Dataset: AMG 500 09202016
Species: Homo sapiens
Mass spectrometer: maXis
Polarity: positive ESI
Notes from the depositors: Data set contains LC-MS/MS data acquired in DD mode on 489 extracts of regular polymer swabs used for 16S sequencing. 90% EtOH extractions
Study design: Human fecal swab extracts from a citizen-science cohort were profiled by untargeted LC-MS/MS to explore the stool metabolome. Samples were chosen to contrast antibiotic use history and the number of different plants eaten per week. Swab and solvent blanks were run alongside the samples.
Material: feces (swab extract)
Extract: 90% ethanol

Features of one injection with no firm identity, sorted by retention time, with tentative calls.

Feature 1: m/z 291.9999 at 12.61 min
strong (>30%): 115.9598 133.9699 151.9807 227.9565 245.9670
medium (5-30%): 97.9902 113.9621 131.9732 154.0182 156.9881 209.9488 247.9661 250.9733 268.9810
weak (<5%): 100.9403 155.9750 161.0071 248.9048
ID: Reads as inorganic or metal-containing ion.

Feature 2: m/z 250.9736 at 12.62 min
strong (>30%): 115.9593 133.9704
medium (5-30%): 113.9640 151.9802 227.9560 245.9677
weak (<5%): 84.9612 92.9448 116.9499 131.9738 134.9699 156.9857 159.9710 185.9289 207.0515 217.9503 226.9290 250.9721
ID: Reads as inorganic or metal-containing ion.

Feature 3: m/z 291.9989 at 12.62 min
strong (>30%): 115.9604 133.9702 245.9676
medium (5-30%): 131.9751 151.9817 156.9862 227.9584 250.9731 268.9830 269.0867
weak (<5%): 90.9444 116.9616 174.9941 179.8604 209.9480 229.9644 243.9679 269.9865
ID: Reads as inorganic or metal-containing ion.

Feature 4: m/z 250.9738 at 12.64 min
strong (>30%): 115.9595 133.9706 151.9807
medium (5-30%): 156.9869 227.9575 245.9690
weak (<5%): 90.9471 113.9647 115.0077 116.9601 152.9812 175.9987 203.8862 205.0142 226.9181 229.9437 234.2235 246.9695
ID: Reads as inorganic or metal-containing ion.

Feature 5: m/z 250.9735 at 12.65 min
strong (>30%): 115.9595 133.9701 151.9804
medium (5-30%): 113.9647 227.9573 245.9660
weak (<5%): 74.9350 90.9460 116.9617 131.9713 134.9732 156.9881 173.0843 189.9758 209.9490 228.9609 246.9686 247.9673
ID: Reads as inorganic or metal-containing ion.

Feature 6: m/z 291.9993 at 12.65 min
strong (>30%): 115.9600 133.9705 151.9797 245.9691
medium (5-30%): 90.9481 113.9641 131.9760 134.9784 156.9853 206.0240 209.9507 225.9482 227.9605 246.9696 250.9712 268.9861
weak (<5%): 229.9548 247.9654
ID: Reads as inorganic or metal-containing ion.

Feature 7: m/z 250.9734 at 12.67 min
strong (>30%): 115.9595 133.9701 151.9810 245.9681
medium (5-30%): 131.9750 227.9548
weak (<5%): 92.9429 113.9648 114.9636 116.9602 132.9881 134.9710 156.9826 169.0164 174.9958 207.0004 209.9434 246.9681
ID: Reads as inorganic or metal-containing ion.

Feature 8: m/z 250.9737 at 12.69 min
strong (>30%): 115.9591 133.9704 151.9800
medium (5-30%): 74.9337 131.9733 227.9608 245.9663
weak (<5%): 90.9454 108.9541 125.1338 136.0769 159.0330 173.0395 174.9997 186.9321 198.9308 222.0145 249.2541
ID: Reads as inorganic or metal-containing ion.

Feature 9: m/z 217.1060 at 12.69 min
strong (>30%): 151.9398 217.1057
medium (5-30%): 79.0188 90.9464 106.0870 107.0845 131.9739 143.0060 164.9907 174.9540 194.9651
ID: No confident match or formula.

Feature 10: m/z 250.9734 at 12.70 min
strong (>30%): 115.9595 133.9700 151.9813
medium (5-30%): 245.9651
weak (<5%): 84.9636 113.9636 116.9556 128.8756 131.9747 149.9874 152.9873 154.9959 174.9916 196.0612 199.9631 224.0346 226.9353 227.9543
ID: Reads as inorganic or metal-containing ion.

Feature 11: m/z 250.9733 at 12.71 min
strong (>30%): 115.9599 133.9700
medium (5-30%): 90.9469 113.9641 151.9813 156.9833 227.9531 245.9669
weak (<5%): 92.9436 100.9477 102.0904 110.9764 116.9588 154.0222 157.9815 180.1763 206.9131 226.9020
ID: Reads as inorganic or metal-containing ion.

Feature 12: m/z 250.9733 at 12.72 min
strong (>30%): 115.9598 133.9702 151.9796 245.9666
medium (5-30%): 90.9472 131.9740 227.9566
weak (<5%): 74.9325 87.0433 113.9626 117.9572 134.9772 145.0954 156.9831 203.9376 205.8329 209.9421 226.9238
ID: Reads as inorganic or metal-containing ion.

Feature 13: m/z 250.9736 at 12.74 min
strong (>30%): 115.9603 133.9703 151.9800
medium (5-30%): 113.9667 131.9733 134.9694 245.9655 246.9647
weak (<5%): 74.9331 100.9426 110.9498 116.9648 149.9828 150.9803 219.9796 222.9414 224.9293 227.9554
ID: Reads as inorganic or metal-containing ion.

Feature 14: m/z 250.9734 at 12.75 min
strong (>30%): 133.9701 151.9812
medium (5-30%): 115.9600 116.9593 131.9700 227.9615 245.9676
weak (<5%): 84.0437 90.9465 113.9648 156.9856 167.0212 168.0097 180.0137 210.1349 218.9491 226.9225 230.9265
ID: Reads as inorganic or metal-containing ion.

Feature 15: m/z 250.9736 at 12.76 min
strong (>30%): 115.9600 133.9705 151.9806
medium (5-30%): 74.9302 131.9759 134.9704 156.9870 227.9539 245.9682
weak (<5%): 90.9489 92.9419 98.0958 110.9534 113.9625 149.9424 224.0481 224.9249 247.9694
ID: Reads as inorganic or metal-containing ion.

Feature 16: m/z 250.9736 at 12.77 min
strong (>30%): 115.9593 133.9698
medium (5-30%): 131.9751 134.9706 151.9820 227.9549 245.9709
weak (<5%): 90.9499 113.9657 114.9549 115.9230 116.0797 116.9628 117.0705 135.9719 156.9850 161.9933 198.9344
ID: Reads as inorganic or metal-containing ion.

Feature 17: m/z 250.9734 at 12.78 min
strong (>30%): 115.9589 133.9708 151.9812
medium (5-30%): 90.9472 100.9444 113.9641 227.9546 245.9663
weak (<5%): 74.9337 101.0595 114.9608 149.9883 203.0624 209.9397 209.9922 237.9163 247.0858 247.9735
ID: Reads as inorganic or metal-containing ion.

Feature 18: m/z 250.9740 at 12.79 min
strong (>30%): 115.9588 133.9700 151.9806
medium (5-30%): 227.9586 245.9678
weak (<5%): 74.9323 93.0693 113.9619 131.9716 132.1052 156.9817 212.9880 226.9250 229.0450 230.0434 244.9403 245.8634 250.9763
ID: Reads as inorganic or metal-containing ion.

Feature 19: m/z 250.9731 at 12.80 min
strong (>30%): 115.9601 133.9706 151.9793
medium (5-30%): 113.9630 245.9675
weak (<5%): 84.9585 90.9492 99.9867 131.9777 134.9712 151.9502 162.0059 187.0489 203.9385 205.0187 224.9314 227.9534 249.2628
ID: Reads as inorganic or metal-containing ion.

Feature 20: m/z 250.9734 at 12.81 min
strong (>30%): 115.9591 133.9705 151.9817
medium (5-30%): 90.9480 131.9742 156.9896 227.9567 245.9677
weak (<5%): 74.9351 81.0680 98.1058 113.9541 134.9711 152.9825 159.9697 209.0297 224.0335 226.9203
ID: Reads as inorganic or metal-containing ion.

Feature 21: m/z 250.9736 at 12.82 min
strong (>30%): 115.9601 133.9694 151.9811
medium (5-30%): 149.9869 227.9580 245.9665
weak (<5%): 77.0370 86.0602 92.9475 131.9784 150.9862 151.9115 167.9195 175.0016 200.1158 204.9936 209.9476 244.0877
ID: Reads as inorganic or metal-containing ion.

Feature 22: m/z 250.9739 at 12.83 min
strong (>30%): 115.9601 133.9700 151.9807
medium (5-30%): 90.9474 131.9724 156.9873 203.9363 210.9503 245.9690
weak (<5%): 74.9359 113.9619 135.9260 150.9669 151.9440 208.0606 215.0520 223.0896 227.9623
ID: Reads as inorganic or metal-containing ion.

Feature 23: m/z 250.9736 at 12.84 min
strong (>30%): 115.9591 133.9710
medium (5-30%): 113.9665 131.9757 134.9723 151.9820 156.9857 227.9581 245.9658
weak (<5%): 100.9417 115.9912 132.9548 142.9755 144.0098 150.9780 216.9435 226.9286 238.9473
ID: Reads as inorganic or metal-containing ion.

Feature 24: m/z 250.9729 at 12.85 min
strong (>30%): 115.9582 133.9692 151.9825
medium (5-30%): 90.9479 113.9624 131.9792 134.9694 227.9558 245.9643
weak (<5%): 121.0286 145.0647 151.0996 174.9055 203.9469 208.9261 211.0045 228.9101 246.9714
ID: Reads as inorganic or metal-containing ion.

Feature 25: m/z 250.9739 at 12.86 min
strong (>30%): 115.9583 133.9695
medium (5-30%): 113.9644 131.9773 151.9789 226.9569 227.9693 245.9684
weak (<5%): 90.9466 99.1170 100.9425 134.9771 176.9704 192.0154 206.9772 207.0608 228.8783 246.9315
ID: Reads as inorganic or metal-containing ion.
